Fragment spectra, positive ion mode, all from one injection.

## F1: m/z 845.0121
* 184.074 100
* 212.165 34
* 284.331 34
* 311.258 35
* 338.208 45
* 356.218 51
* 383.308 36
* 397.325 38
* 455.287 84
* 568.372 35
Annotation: Formula: undetermined. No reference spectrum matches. RT = 767 s

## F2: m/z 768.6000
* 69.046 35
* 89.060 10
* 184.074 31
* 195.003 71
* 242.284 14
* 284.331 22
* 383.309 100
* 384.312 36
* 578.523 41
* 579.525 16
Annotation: Small ions: 89.060 C4H9O2+, 69.046 C3H5N2+. Formula: undetermined. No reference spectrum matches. RT = 769 s

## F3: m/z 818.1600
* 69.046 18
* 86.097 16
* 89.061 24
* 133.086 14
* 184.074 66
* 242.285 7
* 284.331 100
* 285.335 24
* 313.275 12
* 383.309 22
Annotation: Small ions: 133.086 C6H13O3+, 89.061 C4H9O2+, 86.097 C5H12N+, 69.046 C3H5N2+. Often a marker: 89.061 (polyethylene glycol unit); isomers are possible. Formula: undetermined. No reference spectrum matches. RT = 766 s

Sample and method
Sample origin: Nostoc punctiforme
Acquired on: Q Exactive
Preparation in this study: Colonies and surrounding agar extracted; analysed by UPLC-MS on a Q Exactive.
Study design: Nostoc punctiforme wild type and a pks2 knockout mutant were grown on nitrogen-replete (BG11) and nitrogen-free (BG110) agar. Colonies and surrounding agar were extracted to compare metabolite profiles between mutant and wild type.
Genotype: pks2 knockout
Strain: ATCC 29133 (PCC 73102)
Data set: Nostoc punctiforme ATCC 29133
